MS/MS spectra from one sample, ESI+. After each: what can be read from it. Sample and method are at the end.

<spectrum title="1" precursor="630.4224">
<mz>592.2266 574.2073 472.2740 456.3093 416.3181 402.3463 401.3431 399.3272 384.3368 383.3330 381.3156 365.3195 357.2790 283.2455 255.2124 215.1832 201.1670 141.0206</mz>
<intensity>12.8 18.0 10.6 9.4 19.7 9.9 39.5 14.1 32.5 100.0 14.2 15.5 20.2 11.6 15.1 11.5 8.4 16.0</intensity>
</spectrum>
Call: Best ion formula, uncertain: C33H60NO10+. A better scan would help confirm this. tR 312 s.

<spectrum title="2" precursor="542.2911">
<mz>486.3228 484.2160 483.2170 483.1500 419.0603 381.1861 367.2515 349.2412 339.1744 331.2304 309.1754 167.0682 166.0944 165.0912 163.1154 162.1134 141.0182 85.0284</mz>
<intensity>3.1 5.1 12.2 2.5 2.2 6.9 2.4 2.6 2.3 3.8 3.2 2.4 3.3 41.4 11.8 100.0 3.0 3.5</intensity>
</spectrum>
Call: Neutral losses: C3H9N to 483.2170. By mass alone: 162.1134 C7H16NO3+. No confident formula. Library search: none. tR 309 s.

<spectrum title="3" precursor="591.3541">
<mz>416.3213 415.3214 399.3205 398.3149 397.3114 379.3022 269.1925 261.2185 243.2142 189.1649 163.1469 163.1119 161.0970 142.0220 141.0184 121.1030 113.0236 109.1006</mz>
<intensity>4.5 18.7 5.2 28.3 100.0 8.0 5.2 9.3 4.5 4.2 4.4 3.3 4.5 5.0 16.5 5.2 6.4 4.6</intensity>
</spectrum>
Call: Best ion formula, uncertain: C33H51O9+. Class: Steroids and steroid derivatives. tR 337 s.
Annotated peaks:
m/z 109.1006 C8H13+
m/z 113.0236 C5H5O3+
m/z 141.0184 C6H5O4+
m/z 161.0970 C11H13O+
m/z 189.1649 C14H21+
m/z 379.3022 C27H39O+
m/z 397.3114 C27H41O2+
m/z 415.3214 C27H43O3+

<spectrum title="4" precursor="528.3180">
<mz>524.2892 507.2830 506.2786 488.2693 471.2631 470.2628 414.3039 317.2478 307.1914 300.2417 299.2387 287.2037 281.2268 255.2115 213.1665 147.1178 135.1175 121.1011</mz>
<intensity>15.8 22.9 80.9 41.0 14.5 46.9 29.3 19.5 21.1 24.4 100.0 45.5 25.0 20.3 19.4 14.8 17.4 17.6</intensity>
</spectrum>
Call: The ion is C27H46NO9+. A better scan would help confirm this. tR 299 s.

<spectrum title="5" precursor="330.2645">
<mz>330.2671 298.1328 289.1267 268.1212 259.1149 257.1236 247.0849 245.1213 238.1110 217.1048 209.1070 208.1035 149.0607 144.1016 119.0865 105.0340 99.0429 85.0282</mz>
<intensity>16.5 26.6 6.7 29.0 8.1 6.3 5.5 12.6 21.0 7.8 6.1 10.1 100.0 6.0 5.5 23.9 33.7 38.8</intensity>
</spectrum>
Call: The ion is C18H36NO4+. Class: Fatty Acyls. A better scan would help confirm this. tR 308 s.
Annotated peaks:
m/z 85.0282 C4H5O2+
m/z 105.0340 C7H5O+
m/z 119.0865 C9H11+
m/z 144.1016 C7H14NO2+
m/z 149.0607 C9H9O2+
m/z 330.2671 C18H36NO4+ precursor

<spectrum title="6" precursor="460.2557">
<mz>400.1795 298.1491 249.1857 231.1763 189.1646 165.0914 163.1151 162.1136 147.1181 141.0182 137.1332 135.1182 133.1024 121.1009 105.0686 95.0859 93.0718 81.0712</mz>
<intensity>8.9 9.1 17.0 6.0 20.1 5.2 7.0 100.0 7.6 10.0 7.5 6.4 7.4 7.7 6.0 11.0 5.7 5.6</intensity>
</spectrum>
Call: By mass alone: 162.1136 C7H16NO3+, 147.1181 C11H15+, 137.1332 C10H17+, 133.1024 C10H13+, 121.1009 C9H13+, 95.0859 C7H11+. No confident formula. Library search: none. tR 313 s.

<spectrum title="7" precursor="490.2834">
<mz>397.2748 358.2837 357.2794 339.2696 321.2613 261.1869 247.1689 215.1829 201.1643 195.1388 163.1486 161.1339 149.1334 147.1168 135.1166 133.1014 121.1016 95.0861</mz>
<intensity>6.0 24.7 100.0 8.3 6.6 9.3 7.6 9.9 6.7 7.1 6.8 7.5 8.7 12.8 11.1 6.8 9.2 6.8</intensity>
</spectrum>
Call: The ion is C24H44NO7S+. tR 295 s.

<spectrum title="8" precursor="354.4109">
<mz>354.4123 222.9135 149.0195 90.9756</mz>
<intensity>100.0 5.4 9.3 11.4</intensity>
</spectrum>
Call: Best ion formula, uncertain: C24H52N+. tR 528 s.

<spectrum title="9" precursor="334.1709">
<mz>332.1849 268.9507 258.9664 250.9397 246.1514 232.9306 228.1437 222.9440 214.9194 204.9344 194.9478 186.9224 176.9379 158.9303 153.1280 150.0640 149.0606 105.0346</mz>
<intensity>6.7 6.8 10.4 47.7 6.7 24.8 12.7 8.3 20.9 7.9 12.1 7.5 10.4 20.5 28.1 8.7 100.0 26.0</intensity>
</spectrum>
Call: No confident formula. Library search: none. tR 297 s.

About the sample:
Species: Homo sapiens
Acquired on: impact
Run details: clinical group: type 1 diabetes; method: C18 RP-UHPLC, positive mode, Bruker Maxis Impact; material: Urine
Title: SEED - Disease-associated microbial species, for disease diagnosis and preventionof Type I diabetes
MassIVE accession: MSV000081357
